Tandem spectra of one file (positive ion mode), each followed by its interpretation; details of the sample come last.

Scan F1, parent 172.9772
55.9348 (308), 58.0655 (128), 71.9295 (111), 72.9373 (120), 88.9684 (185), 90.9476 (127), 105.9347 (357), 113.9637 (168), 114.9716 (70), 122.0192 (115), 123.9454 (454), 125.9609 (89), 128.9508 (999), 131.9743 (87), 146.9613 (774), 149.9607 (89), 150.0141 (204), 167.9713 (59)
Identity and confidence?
Reads as inorganic or metal-containing ion. RT = 16 s

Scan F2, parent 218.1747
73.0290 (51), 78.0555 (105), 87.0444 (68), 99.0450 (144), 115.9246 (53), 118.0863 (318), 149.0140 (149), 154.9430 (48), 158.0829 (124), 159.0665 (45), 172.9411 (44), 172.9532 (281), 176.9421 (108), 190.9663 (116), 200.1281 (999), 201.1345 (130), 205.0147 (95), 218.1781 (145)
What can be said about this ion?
The ion is C11H24NO3+. Some main peaks are unassigned, so the spectrum may be mixed. RT = 17 s

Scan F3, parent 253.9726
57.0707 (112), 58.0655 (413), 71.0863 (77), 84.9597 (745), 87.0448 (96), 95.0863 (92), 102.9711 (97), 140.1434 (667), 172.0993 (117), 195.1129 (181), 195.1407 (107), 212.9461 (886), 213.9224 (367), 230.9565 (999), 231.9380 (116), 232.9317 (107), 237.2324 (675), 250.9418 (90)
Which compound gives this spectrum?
Reads as inorganic or metal-containing ion. RT = 15 s

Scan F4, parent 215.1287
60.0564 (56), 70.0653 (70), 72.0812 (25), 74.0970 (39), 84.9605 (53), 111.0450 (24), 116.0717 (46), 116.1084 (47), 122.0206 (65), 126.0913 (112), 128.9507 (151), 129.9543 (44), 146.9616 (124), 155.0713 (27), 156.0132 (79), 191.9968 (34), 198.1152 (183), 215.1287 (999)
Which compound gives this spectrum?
No formula scored well. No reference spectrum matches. RT = 16 s

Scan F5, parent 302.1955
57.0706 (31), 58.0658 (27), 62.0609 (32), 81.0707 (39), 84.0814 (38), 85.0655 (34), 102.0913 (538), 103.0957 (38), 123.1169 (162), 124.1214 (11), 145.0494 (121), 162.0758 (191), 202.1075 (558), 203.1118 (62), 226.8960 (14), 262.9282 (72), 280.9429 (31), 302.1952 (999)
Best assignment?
Tentatively CC1(C)CC(O)CC(C)(C)N1CCOC(=O)CCC(=O)O (C15H27NO5, [M+H]+). RT = 16 s.
Candidates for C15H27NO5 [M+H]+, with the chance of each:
CC1(C)CC(O)CC(C)(C)N1CCOC(=O)CCC(=O)O (0.58)
CC1(C)CC(OC(=O)CCC(=O)O)CC(C)(C)N1CCO (0.05)
not listed (0.37)
Fragment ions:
m/z 57.0706 C4H9+
m/z 58.0658 C3H8N+
m/z 62.0609 C2H8NO+
m/z 81.0707 C6H9+
m/z 84.0814 C5H10N+
m/z 85.0655 C5H9O+
m/z 102.0913 C5H12NO+
m/z 123.1169 C9H15+
m/z 145.0494 C6H9O4+
m/z 162.0758 C6H12NO4+
m/z 202.1075 C9H16NO4+
m/z 302.1952 precursor

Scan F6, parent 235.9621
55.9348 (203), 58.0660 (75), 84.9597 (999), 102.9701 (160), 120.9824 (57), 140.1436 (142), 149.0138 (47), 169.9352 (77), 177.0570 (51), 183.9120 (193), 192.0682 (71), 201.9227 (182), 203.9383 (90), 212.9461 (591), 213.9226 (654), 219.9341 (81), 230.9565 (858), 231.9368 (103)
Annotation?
Reads as inorganic or metal-containing ion. RT = 15 s

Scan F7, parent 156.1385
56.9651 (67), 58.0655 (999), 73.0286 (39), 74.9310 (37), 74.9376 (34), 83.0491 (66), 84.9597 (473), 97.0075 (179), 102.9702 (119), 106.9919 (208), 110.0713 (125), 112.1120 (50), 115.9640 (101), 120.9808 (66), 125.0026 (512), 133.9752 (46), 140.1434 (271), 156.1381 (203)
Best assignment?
C9H18NO+; most likely C9H17NO as [M+H]+. No structure assigned. RT = 17 s

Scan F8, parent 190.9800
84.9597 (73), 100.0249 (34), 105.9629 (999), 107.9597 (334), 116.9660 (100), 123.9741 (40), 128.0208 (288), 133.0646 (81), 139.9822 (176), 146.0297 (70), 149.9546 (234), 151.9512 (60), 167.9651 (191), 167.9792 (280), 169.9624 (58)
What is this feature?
Reads as inorganic or metal-containing ion. RT = 14 s

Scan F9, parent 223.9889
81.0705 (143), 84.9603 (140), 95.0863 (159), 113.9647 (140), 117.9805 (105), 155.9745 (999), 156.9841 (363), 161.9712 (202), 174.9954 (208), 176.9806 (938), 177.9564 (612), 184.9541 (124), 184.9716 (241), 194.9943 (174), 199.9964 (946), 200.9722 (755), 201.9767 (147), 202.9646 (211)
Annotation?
Reads as inorganic or metal-containing ion. RT = 13 s

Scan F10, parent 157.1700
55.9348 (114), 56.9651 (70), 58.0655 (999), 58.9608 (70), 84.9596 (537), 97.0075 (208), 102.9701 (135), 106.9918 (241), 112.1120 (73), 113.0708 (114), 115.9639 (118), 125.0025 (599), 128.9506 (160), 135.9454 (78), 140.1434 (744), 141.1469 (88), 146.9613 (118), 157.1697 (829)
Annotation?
Tentatively 4-Amino-2,2,6,6-tetramethylpyridine, CC1(C)CC(N)CC(C)(C)N1 (C9H20N2, [M+H]+). RT = 16 s

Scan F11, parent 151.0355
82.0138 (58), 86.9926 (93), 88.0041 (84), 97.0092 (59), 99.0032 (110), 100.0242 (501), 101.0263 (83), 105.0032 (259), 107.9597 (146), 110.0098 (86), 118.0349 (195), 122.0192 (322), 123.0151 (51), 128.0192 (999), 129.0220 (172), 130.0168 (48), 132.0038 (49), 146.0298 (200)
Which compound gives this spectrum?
Reads as magnesium adduct ion (MgC5H7N2O2+). RT = 13 s

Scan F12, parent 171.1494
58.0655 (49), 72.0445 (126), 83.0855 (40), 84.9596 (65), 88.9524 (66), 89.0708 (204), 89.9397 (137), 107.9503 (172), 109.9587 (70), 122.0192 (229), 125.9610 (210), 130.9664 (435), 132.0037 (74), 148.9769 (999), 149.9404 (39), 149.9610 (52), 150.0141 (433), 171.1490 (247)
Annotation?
The ion is C9H19N2O+. This scan alone may not settle the call. Some main peaks are unassigned, so the spectrum may be mixed. RT = 13 s

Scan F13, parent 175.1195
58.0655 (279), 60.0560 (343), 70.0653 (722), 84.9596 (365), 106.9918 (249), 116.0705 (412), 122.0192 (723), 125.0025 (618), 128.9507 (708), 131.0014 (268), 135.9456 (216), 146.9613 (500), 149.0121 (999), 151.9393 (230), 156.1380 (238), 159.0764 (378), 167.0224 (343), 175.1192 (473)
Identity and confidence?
The ion is C6H15N4O2+. This scan alone may not settle the call. Some main peaks are unassigned, so the spectrum may be mixed. RT = 15 s

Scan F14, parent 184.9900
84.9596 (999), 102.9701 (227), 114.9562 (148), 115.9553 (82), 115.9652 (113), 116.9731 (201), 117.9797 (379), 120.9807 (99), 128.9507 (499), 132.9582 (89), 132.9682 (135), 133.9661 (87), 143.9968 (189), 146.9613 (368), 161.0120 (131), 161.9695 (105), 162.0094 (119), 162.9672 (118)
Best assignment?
Reads as inorganic or metal-containing ion. RT = 17 s

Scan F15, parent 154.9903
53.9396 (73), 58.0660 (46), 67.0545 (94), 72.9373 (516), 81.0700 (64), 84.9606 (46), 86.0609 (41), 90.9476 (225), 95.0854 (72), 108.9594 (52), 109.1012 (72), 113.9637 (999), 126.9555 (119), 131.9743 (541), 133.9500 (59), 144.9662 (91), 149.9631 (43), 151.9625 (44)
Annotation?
Reads as inorganic or metal-containing ion. RT = 9 s

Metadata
Instrument: Q Exactive
Sample: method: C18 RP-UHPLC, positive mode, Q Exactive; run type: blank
Project: ONR HumanStudy
Tags: Sleep
MassIVE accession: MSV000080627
